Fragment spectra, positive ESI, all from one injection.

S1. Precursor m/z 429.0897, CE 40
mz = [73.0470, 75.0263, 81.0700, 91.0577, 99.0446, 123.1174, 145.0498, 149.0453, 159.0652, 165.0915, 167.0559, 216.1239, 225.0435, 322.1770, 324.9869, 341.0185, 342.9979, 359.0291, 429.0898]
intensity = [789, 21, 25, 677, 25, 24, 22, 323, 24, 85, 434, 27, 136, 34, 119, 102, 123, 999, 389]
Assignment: Reads as siloxane background ion. Elutes at 1.4 min.

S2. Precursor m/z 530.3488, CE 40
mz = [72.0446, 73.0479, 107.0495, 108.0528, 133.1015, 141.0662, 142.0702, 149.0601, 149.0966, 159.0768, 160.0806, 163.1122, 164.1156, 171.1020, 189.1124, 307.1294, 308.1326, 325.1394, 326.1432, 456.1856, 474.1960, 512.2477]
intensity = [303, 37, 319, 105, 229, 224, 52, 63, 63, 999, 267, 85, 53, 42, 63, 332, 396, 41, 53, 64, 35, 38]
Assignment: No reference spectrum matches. No formula scored well. Low-mass fragments fit 163.1122 C11H15O+, 159.0768 C6H11N2O3+, 149.0966 C10H13O+, 141.0662 C6H9N2O2+, 133.1015 C10H13+, 107.0495 C7H7O+, 72.0446 C3H6NO+. Elutes at 1.4 min.

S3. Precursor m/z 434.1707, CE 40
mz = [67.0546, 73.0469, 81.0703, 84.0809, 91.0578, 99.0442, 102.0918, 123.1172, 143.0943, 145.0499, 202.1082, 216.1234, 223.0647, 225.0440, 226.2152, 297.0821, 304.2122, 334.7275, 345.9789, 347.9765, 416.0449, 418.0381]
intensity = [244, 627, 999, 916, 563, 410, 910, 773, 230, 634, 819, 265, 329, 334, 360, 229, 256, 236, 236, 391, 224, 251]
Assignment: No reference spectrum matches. No formula scored well. Low-mass fragments fit 145.0499 C6H9O4+, 123.1172 C9H15+, 102.0918 C5H12NO+, 99.0442 C5H7O2+, 84.0809 C5H10N+, 81.0703 C6H9+, 67.0546 C5H7+. Elutes at 1.4 min.

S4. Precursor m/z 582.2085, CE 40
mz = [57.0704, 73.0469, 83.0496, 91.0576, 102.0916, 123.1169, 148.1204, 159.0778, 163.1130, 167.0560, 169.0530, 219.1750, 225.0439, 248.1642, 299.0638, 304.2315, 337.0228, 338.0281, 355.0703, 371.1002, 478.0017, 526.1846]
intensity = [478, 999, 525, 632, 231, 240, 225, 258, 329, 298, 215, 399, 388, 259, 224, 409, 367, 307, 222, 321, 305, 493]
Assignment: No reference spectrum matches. No formula scored well. Low-mass fragments fit 123.1169 C9H15+, 102.0916 C5H12NO+, 83.0496 C5H7O+, 57.0704 C4H9+. Elutes at 1.4 min.

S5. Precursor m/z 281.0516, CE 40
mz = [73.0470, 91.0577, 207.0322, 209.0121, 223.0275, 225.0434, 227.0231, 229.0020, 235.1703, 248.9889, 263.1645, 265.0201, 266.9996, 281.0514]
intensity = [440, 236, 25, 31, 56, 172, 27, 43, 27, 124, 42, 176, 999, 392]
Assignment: Reads as siloxane background ion. Elutes at 1.4 min.

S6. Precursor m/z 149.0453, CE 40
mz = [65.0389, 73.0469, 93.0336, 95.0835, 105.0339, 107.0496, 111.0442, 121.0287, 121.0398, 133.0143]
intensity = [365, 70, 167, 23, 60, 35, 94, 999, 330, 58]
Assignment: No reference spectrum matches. No formula scored well. Low-mass fragments fit 111.0442 C6H7O2+, 93.0336 C6H5O+. The spectrum may be mixed. Elutes at 1.4 min.

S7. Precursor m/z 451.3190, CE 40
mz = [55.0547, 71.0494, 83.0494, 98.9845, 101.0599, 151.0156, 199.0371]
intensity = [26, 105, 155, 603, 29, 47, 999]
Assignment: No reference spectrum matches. Candidate ion formulas, none certain: C23H48O6P+ (score 0.89, explains 94%); C28H44NaO3+ (score 0.10, explains 94%). If right, neutral C23H47O6P, [M+H]+. If C23H48O6P+: fragment formulas: 199.0371 C5H12O6P+, 151.0156 C4H8O4P+, 98.9845 H4O4P+, 83.0494 C5H7O+, 71.0494 C4H7O+. Elutes at 1.4 min.

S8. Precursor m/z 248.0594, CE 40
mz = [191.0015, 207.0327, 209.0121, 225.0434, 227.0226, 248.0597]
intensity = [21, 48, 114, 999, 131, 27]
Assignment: Reads as siloxane background ion. Elutes at 1.4 min.

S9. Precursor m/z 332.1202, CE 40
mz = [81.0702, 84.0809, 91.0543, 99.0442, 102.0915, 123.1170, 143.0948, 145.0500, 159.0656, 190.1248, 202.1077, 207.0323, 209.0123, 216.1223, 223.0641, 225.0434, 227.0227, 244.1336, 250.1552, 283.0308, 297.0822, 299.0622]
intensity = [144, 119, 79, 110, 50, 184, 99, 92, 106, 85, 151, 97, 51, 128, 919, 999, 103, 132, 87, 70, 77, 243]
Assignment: Reads as siloxane background ion. A better scan would help confirm this. Elutes at 1.4 min.

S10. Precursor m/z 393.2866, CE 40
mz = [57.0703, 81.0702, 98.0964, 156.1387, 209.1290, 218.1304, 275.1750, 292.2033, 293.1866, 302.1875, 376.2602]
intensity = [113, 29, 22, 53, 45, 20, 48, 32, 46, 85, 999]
ion = ["C4H9+", "", "", "C9H18NO+", "C11H17N2O2+", "", "", "", "C16H25N2O3+", "", "C21H34N3O3+"]
Assignment: [M+NH4]+ of C21H33N3O3; best candidate, uncertain: CC(C)(C)C(=O)Nc1cc(NC(=O)C(C)(C)C)cc(NC(=O)C(C)(C)C)c1. Likely class: Benzene and substituted derivatives. Elutes at 1.4 min.
Possible structures for C21H33N3O3 [M+NH4]+ (probability): CC(C)(C)C(=O)Nc1cc(NC(=O)C(C)(C)C)cc(NC(=O)C(C)(C)C)c1: 0.59; other: 0.41

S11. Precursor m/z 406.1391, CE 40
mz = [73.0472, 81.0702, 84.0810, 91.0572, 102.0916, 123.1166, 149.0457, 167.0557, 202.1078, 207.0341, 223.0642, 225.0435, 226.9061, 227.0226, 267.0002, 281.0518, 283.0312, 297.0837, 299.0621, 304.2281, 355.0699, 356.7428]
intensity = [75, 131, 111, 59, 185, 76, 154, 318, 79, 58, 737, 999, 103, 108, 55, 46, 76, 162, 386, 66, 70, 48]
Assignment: Reads as siloxane background ion. Elutes at 1.4 min.

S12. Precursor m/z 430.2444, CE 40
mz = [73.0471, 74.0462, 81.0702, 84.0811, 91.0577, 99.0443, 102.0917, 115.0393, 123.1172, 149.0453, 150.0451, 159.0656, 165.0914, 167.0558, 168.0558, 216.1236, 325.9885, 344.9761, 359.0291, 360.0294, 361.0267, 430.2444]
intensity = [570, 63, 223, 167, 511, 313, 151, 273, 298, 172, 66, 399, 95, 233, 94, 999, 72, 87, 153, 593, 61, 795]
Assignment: Reads as metal adduct ion. Elutes at 1.4 min.

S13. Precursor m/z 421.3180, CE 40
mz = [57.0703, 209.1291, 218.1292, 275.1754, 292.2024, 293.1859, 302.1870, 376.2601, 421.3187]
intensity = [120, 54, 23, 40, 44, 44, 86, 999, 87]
ion = ["C4H9+", "C11H17N2O2+", "", "C16H23N2O2+", "C16H26N3O2+", "C16H25N2O3+", "", "C21H34N3O3+", "C23H41N4O3+ (precursor)"]
Assignment: Best ion formula, uncertain: C23H41N4O3+. Elutes at 1.4 min.

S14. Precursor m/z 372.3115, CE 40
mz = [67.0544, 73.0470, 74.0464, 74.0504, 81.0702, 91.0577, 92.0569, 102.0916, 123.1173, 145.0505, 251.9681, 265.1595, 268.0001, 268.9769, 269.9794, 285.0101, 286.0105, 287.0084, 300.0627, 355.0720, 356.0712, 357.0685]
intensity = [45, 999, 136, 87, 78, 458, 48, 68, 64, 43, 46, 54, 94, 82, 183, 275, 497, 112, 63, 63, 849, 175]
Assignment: Best ion formula, uncertain: C21H42NO4+. This spectrum alone may not be enough to confirm it. Some main peaks are unassigned, so the spectrum may be mixed. The spectrum may be mixed. Elutes at 1.4 min.

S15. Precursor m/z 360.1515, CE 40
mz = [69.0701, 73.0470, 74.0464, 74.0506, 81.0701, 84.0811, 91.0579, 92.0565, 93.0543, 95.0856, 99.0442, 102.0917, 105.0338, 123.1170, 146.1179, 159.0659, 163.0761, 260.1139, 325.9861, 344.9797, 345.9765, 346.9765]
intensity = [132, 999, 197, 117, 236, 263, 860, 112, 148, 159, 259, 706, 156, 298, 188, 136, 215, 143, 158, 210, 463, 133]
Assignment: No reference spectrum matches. No formula scored well. Low-mass fragments fit 159.0659 C7H11O4+, 146.1179 C7H16NO2+, 123.1170 C9H15+, 102.0917 C5H12NO+, 99.0442 C5H7O2+, 95.0856 C7H11+, 93.0543 C3H9O3+, 84.0811 C5H10N+, 81.0701 C6H9+, 69.0701 C5H9+. Elutes at 1.4 min.

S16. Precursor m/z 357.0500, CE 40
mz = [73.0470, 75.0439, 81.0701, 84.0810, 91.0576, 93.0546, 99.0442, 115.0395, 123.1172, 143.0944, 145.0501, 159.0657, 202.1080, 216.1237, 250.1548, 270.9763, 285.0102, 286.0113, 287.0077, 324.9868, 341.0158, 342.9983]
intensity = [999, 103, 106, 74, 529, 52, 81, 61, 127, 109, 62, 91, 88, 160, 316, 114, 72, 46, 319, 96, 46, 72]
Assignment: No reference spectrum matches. No formula scored well. Low-mass fragments fit 159.0657 C7H11O4+, 145.0501 C6H9O4+, 123.1172 C9H15+, 115.0395 C5H7O3+, 99.0442 C5H7O2+, 93.0546 C3H9O3+, 84.0810 C5H10N+, 81.0701 C6H9+, 75.0439 C3H7O2+. The spectrum may be mixed. Elutes at 1.4 min.

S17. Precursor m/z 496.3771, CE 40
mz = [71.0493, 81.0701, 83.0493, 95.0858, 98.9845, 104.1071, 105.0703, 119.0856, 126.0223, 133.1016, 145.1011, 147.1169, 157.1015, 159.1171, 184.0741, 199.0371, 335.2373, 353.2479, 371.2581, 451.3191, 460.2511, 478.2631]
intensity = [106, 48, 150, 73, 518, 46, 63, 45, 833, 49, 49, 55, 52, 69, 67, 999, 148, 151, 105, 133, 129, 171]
ion = ["C4H7O+", "C6H9+", "C5H7O+", "C7H11+", "H4O4P+", "C5H14NO+", "C8H9+", "C9H11+", "", "C10H13+", "C11H13+", "C11H15+", "C12H13+", "C12H15+", "C5H15NO4P+", "C5H12O6P+", "", "", "C17H40O6P+", "C23H48O6P+", "", ""]
Assignment: Best ion formula, uncertain: C25H55NO6P+. This spectrum alone may not be enough to confirm it. Elutes at 1.4 min.

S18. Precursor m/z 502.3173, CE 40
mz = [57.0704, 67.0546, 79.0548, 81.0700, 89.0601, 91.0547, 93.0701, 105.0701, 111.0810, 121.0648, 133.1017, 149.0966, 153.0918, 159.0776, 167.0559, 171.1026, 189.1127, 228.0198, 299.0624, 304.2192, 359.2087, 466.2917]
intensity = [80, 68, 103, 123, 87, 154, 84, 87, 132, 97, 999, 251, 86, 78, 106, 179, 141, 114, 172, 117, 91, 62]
ion = ["C4H9+", "C5H7+", "C6H7+", "C6H9+", "", "C7H7+", "C7H9+", "C8H9+", "C7H11O+", "C8H9O+", "C10H13+", "C10H13O+", "C9H13O2+", "", "C5H11O6+", "C9H15O3+", "C9H17O4+", "", "", "C23H28+•", "", ""]
Assignment: Tentatively CCCc1ccc(C2OC(C(O)CO)C3OC(c4ccc(CCC)cc4)OC(CCC)C3O2)cc1 or a related isomer (C29H40O6, [M+NH4]+). Elutes at 1.4 min.
Possible structures for C29H40O6 [M+NH4]+ (probability): CCCc1ccc(C2OC(C(O)CO)C3OC(c4ccc(CCC)cc4)OC(CCC)C3O2)cc1: 0.43; other: 0.57

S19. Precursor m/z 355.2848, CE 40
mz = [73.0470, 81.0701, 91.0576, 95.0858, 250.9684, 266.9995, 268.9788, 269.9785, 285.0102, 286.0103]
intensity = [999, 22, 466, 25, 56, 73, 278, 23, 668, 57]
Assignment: Reads as siloxane background ion. The spectrum may be mixed. Elutes at 1.4 min.

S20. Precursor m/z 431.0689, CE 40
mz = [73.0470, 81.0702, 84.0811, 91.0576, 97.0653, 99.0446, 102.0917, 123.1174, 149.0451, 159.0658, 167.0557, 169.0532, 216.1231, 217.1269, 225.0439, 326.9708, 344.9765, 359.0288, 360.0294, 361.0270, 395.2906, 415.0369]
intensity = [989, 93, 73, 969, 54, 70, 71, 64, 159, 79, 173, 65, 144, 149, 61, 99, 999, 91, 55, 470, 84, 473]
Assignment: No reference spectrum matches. No formula scored well. Low-mass fragments fit 159.0658 C7H11O4+, 149.0451 C5H9O5+, 123.1174 C9H15+, 102.0917 C5H12NO+, 99.0446 C5H7O2+, 97.0653 C6H9O+, 84.0811 C5H10N+, 81.0702 C6H9+. Elutes at 1.4 min.

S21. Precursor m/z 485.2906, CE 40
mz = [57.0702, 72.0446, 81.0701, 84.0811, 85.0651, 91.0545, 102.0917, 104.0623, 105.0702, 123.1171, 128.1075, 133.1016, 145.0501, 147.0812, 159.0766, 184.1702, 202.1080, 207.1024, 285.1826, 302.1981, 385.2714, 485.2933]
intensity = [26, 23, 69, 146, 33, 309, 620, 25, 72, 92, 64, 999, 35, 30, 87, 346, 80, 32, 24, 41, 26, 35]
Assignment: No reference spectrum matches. No formula scored well. Low-mass fragments fit 159.0766 C6H11N2O3+, 133.1016 C10H13+, 128.1075 C7H14NO+, 123.1171 C9H15+, 105.0702 C8H9+, 102.0917 C5H12NO+, 91.0545 C7H7+, 84.0811 C5H10N+, 81.0701 C6H9+. The spectrum may be mixed. Elutes at 1.5 min.

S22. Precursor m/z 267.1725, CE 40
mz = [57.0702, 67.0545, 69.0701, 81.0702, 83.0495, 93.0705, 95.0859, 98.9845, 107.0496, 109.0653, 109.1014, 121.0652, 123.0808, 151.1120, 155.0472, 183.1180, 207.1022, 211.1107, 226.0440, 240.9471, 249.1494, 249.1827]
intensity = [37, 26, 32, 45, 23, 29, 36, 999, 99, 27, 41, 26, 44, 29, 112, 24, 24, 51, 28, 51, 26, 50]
ion = ["", "", "", "C6H9+", "", "", "", "H4O4P+", "C7H7O+", "", "C8H13+", "", "C8H11O+", "", "C4H12O4P+", "", "", "C8H20O4P+ (*OP(=O)(OCCCC)OCCCC)", "", "", "", ""]
Assignment: Likely Tributyl phosphate, CCCCOP(=O)(OCCCC)OCCCC (C12H27O4P, [M+H]+). Likely class: Organic phosphoric acids and derivatives. Elutes at 1.5 min.
Possible structures for C12H27O4P [M+H]+ (probability): Tributyl phosphate, CCCCOP(=O)(OCCCC)OCCCC: 0.78; Triisobutyl phosphate, CC(C)COP(=O)(OCC(C)C)OCC(C)C: 0.07; other: 0.15

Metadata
Mass spectrometer: Thermo Q Exactive HF-X Orbitrap
Run details: run type: pooled QC; method: positive ion data-dependent MS/MS; chromatography: HILIC; SeQuant ZIC- pHILIC (150 x 2.1mm,5um); material: Blood (serum)
Study: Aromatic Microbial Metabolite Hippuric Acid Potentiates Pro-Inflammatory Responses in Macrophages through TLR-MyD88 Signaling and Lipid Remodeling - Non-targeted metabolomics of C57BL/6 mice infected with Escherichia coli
